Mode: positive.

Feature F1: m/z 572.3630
89.0590  79 (C4H9O2+);
133.0851  76 (C6H13O3+);
229.1422  1000 (C12H21O4+);
255.1578  22;
273.1682  156 (C14H25O5+);
317.1941  128;
361.2199  35
-> [M+NH4]+ of C26H50O12; best candidate, uncertain: O=C(CCCCCCCCC(=O)OCCOCCOCCOCCO)OCCOCCOCCOCCO. Estimated probability 0.67. Retention time: 386 s.
Possible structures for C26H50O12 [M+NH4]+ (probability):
- O=C(CCCCCCCCC(=O)OCCOCCOCCOCCO)OCCOCCOCCOCCO (67%)
- other (33%)

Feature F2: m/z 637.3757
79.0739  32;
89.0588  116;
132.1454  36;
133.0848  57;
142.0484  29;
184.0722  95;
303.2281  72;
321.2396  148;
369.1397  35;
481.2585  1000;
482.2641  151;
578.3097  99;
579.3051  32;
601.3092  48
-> Small ions: 133.0848 C6H13O3+, 89.0588 C4H9O2+. Retention time: 435 s.

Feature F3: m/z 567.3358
89.0589  202 (C4H9O2+);
97.1009  56 (C7H13+);
125.0954  69 (C8H13O+);
133.0849  91 (C6H13O3+);
134.8762  31;
189.1100  48 (C9H17O4+);
197.1162  140 (C11H17O3+);
215.1265  1000 (C11H19O4+);
241.1426  141 (C13H21O4+);
259.1524  472 (C13H23O5+);
285.1685  150 (C15H25O5+);
303.1784  219 (C15H27O6+);
348.7725  31;
436.7250  33
-> Likely formula C27H50O12 ([M+H]+, ion C27H51O12+). Estimated probability 0.80. Retention time: 361 s.

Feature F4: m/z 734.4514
83.9805  27;
89.0589  139 (C4H9O2+);
133.0851  132 (C6H13O3+);
157.9457  26;
215.1265  1000 (C11H19O4+);
216.9954  27;
259.1526  233 (C13H23O5+);
274.2500  28;
303.1783  137 (C15H27O6+);
347.2014  41;
377.3560  26;
441.6745  45;
631.2213  28;
728.2758  40
-> Likely formula C33H64O16 ([M+NH4]+, ion C33H68NO16+). Estimated probability 0.85. Retention time: 372 s.

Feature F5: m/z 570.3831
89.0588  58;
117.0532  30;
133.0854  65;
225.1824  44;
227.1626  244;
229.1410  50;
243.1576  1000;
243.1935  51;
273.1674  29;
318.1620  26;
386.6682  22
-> Small ions: 133.0854 C6H13O3+, 89.0588 C4H9O2+. Retention time: 459 s.

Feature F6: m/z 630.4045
89.0589  106 (C4H9O2+);
133.0850  92 (C6H13O3+);
177.1115  21;
243.1576  1000 (C13H23O4+);
269.1720  25;
287.1835  180 (C15H27O5+);
331.2094  117 (C17H31O6+);
375.2342  29
-> Likely formula C29H56O13 ([M+NH4]+, ion C29H60NO13+). Estimated probability 0.88. Retention time: 420 s.
Possible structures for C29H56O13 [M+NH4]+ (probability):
- O=C(O)CCCCCCCCCC(=O)OCCOCCOCCOCCOCCOCCOCCOCCOCCO (in silico) (9%)
- O=C(CCCCCCCCCC(=O)OCCOCCOCCOCCOCCO)OCCOCCOCCOCCO (in silico) (3%)
- other (88%)

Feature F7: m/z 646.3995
89.0590  132 (C4H9O2+);
133.0850  163 (C6H13O3+);
169.1213  39;
177.1110  39;
187.1319  97 (C10H19O3+);
213.1471  287 (C12H21O3+);
215.1263  306 (C11H19O4+);
241.1421  61 (C13H21O4+);
259.1523  1000 (C13H23O5+);
285.1678  131 (C15H25O5+);
303.1804  55
-> Likely formula C29H56O14 ([M+NH4]+, ion C29H60NO14+). This scan alone may not settle the call. Estimated probability 0.92. Retention time: 363 s.
Possible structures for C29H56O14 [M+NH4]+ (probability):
- O=C(O)CCCCCCCC(=O)OCCOCCOCCOCCOCCOCCOCCOCCOCCOCCO (in silico) (14%)
- other (86%)

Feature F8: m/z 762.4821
87.0434  23;
89.0589  157 (C4H9O2+);
133.0851  152 (C6H13O3+);
177.1111  33;
197.1157  24;
215.1264  1000 (C11H19O4+);
241.1422  46 (C13H21O4+);
259.1522  240 (C13H23O5+);
303.1781  164 (C15H27O6+);
347.2048  39
-> Likely formula C35H68O16 ([M+NH4]+, ion C35H72NO16+). Estimated probability 0.77. Retention time: 375 s.

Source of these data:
Source given for the study: environmental samples
Instrument: LTQ Orbitrap Elite
Study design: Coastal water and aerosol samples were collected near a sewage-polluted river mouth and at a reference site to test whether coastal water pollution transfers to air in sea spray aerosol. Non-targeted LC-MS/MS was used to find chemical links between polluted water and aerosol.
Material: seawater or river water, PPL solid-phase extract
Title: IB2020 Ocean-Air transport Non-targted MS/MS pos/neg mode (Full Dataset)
